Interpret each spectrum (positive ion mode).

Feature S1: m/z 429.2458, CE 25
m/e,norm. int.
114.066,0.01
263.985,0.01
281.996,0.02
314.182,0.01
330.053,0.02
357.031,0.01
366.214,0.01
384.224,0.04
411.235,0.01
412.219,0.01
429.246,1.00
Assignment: Mass differences fit NH3 to 412.219, H2O to 411.235, CH3NO to 384.224. Low-mass fragments fit 114.066 C4H8N3O+.

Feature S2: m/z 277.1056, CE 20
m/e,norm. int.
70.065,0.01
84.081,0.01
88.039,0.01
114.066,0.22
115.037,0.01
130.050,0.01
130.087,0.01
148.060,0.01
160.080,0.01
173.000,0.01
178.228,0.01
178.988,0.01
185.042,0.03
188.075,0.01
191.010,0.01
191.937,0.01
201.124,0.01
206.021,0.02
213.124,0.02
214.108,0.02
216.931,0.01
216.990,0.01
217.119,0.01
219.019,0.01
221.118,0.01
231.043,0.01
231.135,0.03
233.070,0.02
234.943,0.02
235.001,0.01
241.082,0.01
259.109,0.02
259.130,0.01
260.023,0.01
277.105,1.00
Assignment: Low-mass fragments fit 130.087 C6H12NO2+, 130.050 C5H8NO3+, 114.066 C4H8N3O+, 84.081 C5H10N+, 70.065 C4H8N+.

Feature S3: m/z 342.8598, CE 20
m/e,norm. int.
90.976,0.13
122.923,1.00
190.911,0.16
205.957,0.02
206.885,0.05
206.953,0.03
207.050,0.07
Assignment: Likely inorganic or metal-containing ion.

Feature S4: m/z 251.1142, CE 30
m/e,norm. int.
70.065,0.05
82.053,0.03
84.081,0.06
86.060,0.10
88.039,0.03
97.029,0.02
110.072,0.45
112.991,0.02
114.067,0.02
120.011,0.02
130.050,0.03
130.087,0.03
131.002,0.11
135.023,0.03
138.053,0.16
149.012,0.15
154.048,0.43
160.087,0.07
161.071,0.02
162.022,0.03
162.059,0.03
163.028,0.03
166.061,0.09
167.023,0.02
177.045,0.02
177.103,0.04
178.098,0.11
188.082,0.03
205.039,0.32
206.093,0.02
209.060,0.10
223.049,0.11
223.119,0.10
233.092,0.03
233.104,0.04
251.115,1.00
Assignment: Likely formula C11H14N4O3 ([M+H]+, ion C11H15N4O3+). Likely class: Carboxylic acids and derivatives.
Peak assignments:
- m/z 251.115 precursor
- m/z 233.104 C11H13N4O2+ (loss of H2O)
- m/z 223.119 C10H15N4O2+ (loss of CO)
- m/z 188.082 C10H10N3O+ (loss of CH5NO2)
- m/z 178.098 C9H12N3O+ (loss of C2H3NO2)
- m/z 177.103 C10H13N2O+ (loss of CH2N2O2)
- m/z 166.061 C7H8N3O2+ (loss of C4H7NO)
- m/z 161.071 C9H9N2O+ (loss of C2H6N2O2)
- m/z 160.087 C9H10N3+ (loss of C2H5NO3)
- m/z 154.048 C5H6N4O2+•
- m/z 130.087 C6H12NO2+
- m/z 130.050 C5H8NO3+
- m/z 110.072 C5H8N3+
- m/z 88.039 C3H6NO2+
- m/z 86.060 C4H8NO+
- m/z 84.081 C5H10N+
- m/z 70.065 C4H8N+

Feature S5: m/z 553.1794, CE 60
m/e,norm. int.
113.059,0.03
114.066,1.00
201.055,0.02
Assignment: Low-mass fragments fit 114.066 C4H8N3O+. Tentative formulas, best first: C23H29N4O12+ (score 0.08, explains 100%).

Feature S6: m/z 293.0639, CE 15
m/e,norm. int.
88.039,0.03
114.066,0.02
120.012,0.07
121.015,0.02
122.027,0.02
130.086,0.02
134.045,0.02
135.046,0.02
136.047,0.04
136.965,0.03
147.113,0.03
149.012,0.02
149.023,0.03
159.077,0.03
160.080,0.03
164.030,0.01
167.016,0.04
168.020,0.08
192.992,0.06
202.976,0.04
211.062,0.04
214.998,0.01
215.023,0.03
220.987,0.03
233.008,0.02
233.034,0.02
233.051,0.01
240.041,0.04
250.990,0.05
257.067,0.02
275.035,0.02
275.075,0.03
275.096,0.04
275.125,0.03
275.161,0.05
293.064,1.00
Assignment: Low-mass fragments fit 159.077 C6H11N2O3+, 130.086 C6H12NO2+, 114.066 C4H8N3O+, 88.039 C3H6NO2+.

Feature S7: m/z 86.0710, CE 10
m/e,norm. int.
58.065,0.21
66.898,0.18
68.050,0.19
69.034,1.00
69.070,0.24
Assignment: Low-mass fragments fit 69.070 C5H9+, 58.065 C3H8N+.

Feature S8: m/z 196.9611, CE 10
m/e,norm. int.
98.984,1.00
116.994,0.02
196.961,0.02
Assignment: Likely inorganic or metal-containing ion.

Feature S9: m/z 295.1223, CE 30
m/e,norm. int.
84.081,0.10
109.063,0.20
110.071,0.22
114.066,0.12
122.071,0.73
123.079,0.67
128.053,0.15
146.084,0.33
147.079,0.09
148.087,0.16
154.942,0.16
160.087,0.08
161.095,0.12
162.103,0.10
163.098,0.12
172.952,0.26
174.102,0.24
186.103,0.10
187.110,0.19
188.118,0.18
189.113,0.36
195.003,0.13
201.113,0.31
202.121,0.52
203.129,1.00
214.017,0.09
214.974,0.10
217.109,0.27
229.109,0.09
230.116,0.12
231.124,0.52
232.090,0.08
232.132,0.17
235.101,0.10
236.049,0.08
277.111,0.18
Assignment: Mass differences fit H2O to 277.111, C2H4O2 to 235.101. Tentative formulas, best first: C13H19N4O2S+ (score 0.71, explains 88%). Top candidate: [M+H]+ of C13H18N4O2S. Under C13H19N4O2S+: fragment formulas: 277.111 C13H17N4OS+, 236.049 C10H10N3O2S+, 235.101 C11H15N4S+, 232.090 C12H14N3S+, 231.124 C12H15N4O+, 229.109 C12H13N4O+, 217.109 C11H13N4O+, 203.129 C11H15N4+, 201.113 C11H13N4+, 189.113 C10H13N4+, 188.118 C11H14N3+, 186.103 C11H12N3+, 174.102 C10H12N3+, 163.098 C8H11N4+, 162.103 C9H12N3+, 160.087 C9H10N3+, 148.087 C8H10N3+, 128.053 C6H10NS+, 122.071 C6H8N3+, 114.066 C4H8N3O+, 110.071 C5H8N3+, 84.081 C5H10N+.

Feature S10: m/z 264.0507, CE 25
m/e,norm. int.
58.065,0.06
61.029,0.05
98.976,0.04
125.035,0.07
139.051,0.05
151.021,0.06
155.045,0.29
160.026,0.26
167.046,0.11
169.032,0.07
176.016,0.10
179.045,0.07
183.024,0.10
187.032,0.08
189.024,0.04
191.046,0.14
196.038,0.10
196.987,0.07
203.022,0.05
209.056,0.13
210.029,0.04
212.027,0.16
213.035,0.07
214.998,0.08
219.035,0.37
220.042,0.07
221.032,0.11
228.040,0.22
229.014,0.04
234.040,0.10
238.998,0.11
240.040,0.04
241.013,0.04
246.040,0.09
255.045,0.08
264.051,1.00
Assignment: Ion formula C12H10NO6+; adduct and structure open. A better scan would help confirm this. Some main peaks are unassigned, so the spectrum may be mixed.

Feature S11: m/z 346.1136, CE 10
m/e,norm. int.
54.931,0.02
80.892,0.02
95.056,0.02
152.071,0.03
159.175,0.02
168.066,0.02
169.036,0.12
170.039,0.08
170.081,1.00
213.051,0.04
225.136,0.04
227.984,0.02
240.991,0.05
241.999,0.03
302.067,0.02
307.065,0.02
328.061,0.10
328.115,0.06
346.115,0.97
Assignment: Likely formula C14H19NO9 ([M+H]+, ion C14H20NO9+).
Peak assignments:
- m/z 346.115 precursor
- m/z 170.081 C8H12NO3+

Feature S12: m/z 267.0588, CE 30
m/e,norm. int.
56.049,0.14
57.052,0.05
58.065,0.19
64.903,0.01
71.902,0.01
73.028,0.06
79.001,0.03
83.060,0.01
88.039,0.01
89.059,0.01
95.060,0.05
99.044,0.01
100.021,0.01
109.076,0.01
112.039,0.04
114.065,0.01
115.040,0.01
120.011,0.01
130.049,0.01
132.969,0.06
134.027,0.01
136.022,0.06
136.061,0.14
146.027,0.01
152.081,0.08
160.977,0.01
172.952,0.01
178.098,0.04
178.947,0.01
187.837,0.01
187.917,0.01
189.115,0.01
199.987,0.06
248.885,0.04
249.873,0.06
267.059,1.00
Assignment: Low-mass fragments fit 58.065 C3H8N+, 56.049 C3H6N+.

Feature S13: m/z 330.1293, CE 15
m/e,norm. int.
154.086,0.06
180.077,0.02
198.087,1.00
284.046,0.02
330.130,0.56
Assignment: Mass differences fit C5H8O4 to 198.087. Low-mass fragments fit 154.086 C8H12NO2+. Tentative formulas, best first: C13H20N3O7+ (score 0.25, explains 87%).

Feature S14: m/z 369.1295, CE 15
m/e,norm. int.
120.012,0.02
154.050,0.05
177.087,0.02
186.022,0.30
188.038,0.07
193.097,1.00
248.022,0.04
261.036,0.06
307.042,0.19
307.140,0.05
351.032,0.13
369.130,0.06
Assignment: [M+H]+ of C16H20N2O8; a weak lead is 3-hydroxycotinine glucuronide, CN1C(=O)C(OC2OC(C(=O)O)C(O)C(O)C2O)CC1c1cccnc1 or something close to it.
Peak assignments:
- m/z 369.130 precursor
- m/z 261.036 C8H9N2O8+
- m/z 193.097 C10H13N2O2+
- m/z 154.050 C7H8NO3+
Ranked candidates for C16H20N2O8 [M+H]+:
- 0.58 3-hydroxycotinine glucuronide, CN1C(=O)C(OC2OC(C(=O)O)C(O)C(O)C2O)CC1c1cccnc1
- 0.42 not listed

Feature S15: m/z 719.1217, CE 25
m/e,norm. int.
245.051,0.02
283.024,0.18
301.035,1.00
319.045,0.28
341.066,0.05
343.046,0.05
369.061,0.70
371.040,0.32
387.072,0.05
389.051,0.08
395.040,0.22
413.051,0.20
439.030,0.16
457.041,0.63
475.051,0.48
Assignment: Tentative formulas, best first: C30H27N2O19+ (score 0.18, explains 98%); C33H28NaO17+ (score 0.11, explains 97%).

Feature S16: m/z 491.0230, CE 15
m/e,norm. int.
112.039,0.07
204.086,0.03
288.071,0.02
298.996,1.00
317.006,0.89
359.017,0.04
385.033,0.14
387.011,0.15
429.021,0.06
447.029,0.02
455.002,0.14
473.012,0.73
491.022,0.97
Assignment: Likely inorganic or metal-containing ion. A better scan would help confirm this.

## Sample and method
Organism listed for the study: Homo sapiens
Dataset: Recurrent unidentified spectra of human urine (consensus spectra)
